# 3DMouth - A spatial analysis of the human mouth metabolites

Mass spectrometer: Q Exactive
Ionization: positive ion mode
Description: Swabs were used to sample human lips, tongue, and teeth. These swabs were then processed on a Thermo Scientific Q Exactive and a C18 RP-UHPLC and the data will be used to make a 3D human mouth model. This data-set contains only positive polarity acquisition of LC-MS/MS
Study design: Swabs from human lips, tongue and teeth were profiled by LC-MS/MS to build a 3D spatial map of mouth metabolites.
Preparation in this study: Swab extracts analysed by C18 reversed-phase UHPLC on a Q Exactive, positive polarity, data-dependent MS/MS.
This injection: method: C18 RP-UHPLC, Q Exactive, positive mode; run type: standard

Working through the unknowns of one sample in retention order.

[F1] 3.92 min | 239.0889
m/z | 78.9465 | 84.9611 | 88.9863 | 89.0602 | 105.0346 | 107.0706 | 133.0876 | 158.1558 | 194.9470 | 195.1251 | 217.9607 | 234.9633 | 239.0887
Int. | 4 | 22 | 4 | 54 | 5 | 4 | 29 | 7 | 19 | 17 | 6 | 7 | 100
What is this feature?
Ion formula C10H16NaO5+; adduct and structure open. This ion alone may not settle the call.

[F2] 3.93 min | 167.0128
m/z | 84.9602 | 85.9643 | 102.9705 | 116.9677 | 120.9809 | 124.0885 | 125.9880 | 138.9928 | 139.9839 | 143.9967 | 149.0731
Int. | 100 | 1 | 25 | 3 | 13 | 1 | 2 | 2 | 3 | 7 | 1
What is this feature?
Likely inorganic or metal-containing ion.

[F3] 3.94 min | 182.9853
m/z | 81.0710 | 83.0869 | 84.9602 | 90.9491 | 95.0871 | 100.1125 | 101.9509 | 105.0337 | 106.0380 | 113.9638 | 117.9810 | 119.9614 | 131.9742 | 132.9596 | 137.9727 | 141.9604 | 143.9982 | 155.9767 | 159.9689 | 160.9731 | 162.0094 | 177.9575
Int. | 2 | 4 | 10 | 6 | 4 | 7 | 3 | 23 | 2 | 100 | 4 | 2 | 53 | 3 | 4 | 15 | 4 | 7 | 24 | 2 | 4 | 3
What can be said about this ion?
Likely inorganic or metal-containing ion.

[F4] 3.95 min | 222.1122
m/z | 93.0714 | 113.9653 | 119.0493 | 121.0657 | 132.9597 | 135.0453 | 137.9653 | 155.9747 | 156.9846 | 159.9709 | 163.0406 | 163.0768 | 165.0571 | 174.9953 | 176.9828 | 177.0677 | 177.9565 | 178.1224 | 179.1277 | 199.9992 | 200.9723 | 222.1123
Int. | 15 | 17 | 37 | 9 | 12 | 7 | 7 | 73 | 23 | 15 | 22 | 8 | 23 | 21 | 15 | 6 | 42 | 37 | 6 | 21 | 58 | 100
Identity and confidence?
Ion formula C12H16NO3+; adduct and structure open. Some main peaks are unassigned, so the spectrum may be mixed.

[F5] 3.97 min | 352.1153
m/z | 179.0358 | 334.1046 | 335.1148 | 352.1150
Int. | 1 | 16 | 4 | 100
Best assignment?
Ion formula C18H19NNaO5+; adduct and structure open. This scan alone may not settle the call.
Fragment ions: 334.1046 C18H17NNaO4+ | 335.1148 C18H18NNaO4+• | 352.1150 precursor

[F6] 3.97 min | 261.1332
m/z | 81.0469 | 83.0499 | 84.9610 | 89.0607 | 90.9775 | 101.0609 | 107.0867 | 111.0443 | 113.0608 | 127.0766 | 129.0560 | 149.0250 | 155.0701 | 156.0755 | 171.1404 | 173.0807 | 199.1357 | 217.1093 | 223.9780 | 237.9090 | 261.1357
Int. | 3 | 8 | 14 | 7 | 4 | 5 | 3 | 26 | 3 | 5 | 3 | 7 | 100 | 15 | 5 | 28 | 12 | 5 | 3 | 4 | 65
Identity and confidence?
Probably not a sample metabolite as such: magnesium adduct ion, MgC12H19N3O2+.

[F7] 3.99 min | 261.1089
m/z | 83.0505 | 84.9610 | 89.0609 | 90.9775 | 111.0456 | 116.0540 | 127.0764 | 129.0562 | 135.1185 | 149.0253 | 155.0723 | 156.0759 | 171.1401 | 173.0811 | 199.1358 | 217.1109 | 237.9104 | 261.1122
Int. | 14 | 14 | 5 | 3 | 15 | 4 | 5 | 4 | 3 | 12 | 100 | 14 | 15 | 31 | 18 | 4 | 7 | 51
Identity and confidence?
Fragments with one fitting formula: 89.0609 C4H9O2+, 83.0505 C5H7O+. No formula scored well. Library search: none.

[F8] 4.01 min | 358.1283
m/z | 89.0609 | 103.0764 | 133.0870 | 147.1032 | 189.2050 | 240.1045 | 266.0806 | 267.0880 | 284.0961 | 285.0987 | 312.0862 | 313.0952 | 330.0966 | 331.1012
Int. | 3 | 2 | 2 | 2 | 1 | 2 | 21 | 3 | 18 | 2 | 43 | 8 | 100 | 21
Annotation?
Ion C19H20NO6+, likely [M+H]+ of C19H19NO6; structure open.
Fragment ions: 266.0806 C16H12NO3+ | 312.0862 C17H14NO5+ | 330.0966 C17H16NO6+
Ranked candidates for C19H19NO6 [M+H]+: 0.10 CCOC(=O)c1cn2c(cc1=O)-c1cc3c(cc1CC2)OCC(O)CO3 | 0.90 not listed

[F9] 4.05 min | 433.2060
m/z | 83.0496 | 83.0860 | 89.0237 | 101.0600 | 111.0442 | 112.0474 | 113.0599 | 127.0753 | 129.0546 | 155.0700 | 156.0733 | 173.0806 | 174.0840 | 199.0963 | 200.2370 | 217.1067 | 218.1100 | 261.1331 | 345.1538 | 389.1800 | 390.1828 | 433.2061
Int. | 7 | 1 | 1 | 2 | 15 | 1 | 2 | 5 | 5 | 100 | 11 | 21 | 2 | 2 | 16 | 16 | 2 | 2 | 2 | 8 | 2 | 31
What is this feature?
[M+H]+ of C20H32O10; best candidate, uncertain: 1,4,7,14,17,20-hexaoxacyclohexacosane-8,13,21,26-tetrone, O=C1CCCCC(=O)OCCOCCOC(=O)CCCCC(=O)OCCOCCO1. Likely class: Carboxylic acids and derivatives.
Fragment ions: 83.0496 C5H7O+ | 111.0442 C6H7O2+ | 127.0753 C7H11O2+ | 129.0546 C6H9O3+ | 155.0700 C8H11O3+ | 173.0806 C8H13O4+ | 217.1067 C10H17O5+ | 389.1800 C18H29O9+ | 433.2061 precursor
Ranked candidates for C20H32O10 [M+H]+: 0.67 1,4,7,14,17,20-hexaoxacyclohexacosane-8,13,21,26-tetrone, O=C1CCCCC(=O)OCCOCCOC(=O)CCCCC(=O)OCCOCCO1 | 0.33 not listed

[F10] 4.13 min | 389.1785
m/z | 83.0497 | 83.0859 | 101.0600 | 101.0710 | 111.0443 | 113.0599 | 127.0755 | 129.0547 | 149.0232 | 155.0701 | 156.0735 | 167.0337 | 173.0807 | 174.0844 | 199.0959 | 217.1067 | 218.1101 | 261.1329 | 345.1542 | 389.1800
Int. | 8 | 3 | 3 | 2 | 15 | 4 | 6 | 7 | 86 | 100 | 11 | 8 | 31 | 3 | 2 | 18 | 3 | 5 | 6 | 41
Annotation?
[M+H]+ of C18H28O9; best candidate, uncertain: 1,4,7,14,17-pentaoxacyclotricosane-8,13,18,23-tetrone, O=C1CCCCC(=O)OCCOC(=O)CCCCC(=O)OCCOCCO1.
Fragment ions: 83.0497 C5H7O+ | 111.0443 C6H7O2+ | 127.0755 C7H11O2+ | 129.0547 C6H9O3+ | 149.0232 C8H5O3+ | 155.0701 C8H11O3+ | 167.0337 C8H7O4+ | 173.0807 C8H13O4+ | 217.1067 C10H17O5+ | 261.1329 C12H21O6+ | 345.1542 C16H25O8+ | 389.1800 precursor
Ranked candidates for C18H28O9 [M+H]+: 0.65 1,4,7,14,17-pentaoxacyclotricosane-8,13,18,23-tetrone, O=C1CCCCC(=O)OCCOC(=O)CCCCC(=O)OCCOCCO1 | 0.35 not listed

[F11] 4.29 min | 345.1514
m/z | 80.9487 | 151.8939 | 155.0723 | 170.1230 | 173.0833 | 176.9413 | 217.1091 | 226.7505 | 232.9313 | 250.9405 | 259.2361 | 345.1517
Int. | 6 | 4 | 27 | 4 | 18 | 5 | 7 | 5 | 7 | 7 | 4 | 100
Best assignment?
Ion formula C14H26NaO8+; adduct and structure open. This ion alone may not settle the call.

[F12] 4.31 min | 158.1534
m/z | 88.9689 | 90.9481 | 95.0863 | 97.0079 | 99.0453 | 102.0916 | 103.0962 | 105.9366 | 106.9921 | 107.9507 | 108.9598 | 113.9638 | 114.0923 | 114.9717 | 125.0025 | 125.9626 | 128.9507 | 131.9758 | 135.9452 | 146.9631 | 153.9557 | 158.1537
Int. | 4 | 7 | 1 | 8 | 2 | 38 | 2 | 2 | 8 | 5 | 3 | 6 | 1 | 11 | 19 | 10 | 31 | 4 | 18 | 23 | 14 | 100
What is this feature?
Best ion formula, uncertain: C9H20NO+.

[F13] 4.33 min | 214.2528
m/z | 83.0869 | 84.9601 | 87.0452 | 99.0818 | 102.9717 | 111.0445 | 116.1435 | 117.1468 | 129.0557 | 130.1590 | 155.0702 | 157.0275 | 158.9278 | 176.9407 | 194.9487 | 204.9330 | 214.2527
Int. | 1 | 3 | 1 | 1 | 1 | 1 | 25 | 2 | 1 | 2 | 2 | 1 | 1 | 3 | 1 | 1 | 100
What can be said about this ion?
Ion formula C14H32N+; adduct and structure open. Likely class: Organonitrogen compounds. This scan alone may not settle the call.
Fragment ions: 116.1435 C7H18N+ | 130.1590 C8H20N+ | 214.2527 precursor

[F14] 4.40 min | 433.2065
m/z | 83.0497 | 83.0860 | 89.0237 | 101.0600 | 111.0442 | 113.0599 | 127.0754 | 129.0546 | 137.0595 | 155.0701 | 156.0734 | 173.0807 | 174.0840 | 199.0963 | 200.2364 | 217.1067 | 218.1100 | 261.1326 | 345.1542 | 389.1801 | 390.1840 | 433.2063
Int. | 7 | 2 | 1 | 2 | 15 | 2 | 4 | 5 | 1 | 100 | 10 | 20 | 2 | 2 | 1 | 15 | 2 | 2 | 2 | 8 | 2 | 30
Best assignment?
[M+H]+ of C20H32O10; best candidate, uncertain: 1,4,7,14,17,20-hexaoxacyclohexacosane-8,13,21,26-tetrone, O=C1CCCCC(=O)OCCOCCOC(=O)CCCCC(=O)OCCOCCO1. Likely class: Carboxylic acids and derivatives.
Fragment ions: 83.0497 C5H7O+ | 111.0442 C6H7O2+ | 127.0754 C7H11O2+ | 129.0546 C6H9O3+ | 155.0701 C8H11O3+ | 173.0807 C8H13O4+ | 217.1067 C10H17O5+ | 389.1801 C18H29O9+ | 433.2063 precursor
Ranked candidates for C20H32O10 [M+H]+: 0.67 1,4,7,14,17,20-hexaoxacyclohexacosane-8,13,21,26-tetrone, O=C1CCCCC(=O)OCCOCCOC(=O)CCCCC(=O)OCCOCCO1 | 0.33 not listed

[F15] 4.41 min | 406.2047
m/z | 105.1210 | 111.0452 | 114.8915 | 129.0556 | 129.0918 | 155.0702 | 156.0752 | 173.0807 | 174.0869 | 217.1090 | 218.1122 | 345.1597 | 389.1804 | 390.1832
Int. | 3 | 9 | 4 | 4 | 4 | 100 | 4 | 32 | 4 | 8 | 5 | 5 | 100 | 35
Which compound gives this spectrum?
[M+NH4]+ of C18H28O9; a weak lead is 1,4,7,14,17-pentaoxacyclotricosane-8,13,18,23-tetrone, O=C1CCCCC(=O)OCCOC(=O)CCCCC(=O)OCCOCCO1 or something close to it. Likely class: Carboxylic acids and derivatives.
Fragment ions: 111.0452 C6H7O2+ | 129.0556 C6H9O3+ | 155.0702 C8H11O3+ | 173.0807 C8H13O4+ | 217.1090 C10H17O5+ | 389.1804 C18H29O9+
Ranked candidates for C18H28O9 [M+NH4]+: 0.38 1,4,7,14,17-pentaoxacyclotricosane-8,13,18,23-tetrone, O=C1CCCCC(=O)OCCOC(=O)CCCCC(=O)OCCOCCO1 | 0.62 not listed
